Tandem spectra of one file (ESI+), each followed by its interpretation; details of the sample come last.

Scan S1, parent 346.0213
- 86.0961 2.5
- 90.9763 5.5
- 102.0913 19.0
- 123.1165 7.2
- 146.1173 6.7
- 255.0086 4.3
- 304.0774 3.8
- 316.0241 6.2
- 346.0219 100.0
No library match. Candidate ion formulas, none certain: C12H17BrN3O2S+ (score 0.14, explains 68%). Fragments with one fitting formula: 123.1165 C9H15+, 102.0913 C5H12NO+, 86.0961 C5H12N+. It comes off at 1.3 min.

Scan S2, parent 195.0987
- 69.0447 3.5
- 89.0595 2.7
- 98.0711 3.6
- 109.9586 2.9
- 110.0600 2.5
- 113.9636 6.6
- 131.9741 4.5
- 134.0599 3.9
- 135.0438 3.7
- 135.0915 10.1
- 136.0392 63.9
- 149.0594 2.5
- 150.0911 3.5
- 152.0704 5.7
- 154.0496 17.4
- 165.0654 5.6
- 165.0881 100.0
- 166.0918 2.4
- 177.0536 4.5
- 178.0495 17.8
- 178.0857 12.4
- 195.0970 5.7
Best ion formula, uncertain: C9H16NaO3+. A better scan would help confirm this. Much of the strong signal is not assigned to this ion. It comes off at 1.4 min.

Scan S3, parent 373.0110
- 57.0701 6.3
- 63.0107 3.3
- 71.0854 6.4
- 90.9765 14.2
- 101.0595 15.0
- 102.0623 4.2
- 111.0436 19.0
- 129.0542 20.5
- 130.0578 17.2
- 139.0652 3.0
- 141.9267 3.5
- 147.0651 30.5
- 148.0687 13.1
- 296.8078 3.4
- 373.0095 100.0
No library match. No formula scored well. Fragments with one fitting formula: 147.0651 C6H11O4+, 129.0542 C6H9O3+, 111.0436 C6H7O2+, 101.0595 C5H9O2+, 71.0854 C5H11+, 57.0701 C4H9+. It comes off at 1.4 min.

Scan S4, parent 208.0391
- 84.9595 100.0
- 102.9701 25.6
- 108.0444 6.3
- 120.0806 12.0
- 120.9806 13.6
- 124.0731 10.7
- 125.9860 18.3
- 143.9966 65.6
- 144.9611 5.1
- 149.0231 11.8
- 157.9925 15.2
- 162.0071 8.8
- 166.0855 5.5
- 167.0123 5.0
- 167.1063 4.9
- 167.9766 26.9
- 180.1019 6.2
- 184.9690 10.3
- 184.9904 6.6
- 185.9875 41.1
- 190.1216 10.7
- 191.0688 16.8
Reads as inorganic or metal-containing ion. A better scan would help confirm this. Estimated probability 0.78. It comes off at 1.4 min.

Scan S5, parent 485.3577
- 62.0602 1.2
- 81.0696 1.8
- 84.0806 2.9
- 102.0912 100.0 (C5H12NO+)
- 103.0944 2.9
- 123.1166 8.5 (C9H15+)
- 128.1068 4.7 (C7H14NO+)
- 184.1694 7.6 (C11H22NO+)
- 257.0690 6.6
- 275.0800 4.3
- 285.0638 5.6
- 302.1953 14.6 (C15H28NO5+)
- 303.0744 10.3
- 303.2004 1.3
- 421.1511 2.1
- 424.3057 1.1
- 439.1621 2.6
- 485.3576 83.5 (C26H49N2O6+ precursor)
Likely CC1(C)CC(OC(=O)CCC(=O)OC2CC(C)(C)N(CCO)C(C)(C)C2)CC(C)(C)N1CCO (C26H48N2O6, [M+H]+). Likely class: Piperidines. Estimated probability 0.71. It comes off at 1.4 min.
Structure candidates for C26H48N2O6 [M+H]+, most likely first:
  71% CC1(C)CC(OC(=O)CCC(=O)OC2CC(C)(C)N(CCO)C(C)(C)C2)CC(C)(C)N1CCO
  4% CCON1C(C)(C)CC(OC(=O)CCC(=O)OC2CC(C)(C)N(OCC)C(C)(C)C2)CC1(C)C
  25% other

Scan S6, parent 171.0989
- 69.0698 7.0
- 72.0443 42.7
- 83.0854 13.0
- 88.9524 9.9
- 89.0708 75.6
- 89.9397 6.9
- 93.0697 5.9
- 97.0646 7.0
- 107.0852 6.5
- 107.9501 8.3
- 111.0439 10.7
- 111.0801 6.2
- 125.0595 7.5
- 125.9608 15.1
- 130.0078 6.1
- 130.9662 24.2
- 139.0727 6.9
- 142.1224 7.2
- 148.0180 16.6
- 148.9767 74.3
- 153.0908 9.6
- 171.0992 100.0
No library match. No formula scored well. Fragments with one fitting formula: 125.0595 C7H9O2+, 111.0439 C6H7O2+, 97.0646 C6H9O+. It comes off at 1.4 min.

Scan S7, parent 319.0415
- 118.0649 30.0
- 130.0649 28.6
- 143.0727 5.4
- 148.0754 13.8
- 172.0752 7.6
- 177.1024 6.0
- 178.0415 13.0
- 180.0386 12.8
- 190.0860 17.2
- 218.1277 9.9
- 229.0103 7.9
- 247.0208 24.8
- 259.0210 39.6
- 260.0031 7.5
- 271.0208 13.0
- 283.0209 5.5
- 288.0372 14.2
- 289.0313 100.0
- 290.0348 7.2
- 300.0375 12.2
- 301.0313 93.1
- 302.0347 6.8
Reads as metal adduct ion. Estimated probability 0.62. It comes off at 1.4 min.

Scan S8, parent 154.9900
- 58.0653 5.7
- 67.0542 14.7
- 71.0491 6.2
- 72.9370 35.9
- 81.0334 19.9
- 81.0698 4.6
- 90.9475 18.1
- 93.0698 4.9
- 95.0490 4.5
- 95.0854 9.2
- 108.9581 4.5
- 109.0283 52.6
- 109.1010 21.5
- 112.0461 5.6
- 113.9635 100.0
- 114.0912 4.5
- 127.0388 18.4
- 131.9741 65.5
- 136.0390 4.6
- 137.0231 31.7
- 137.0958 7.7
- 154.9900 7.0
Likely iron adduct ion: FeC4H7N2O+. Estimated probability 0.93. It comes off at 1.5 min.

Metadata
Organism or sample type: Alternaria
Mass spectrometer: Q Exactive
Study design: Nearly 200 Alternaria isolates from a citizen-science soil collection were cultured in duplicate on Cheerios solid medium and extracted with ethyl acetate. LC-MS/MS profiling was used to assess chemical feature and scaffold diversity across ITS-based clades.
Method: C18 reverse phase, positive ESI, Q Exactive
Time: 3 weeks
Material: fungal culture extract
Extract: ethyl acetate
Dataset: Chemical and Genetic Fungal Diversity
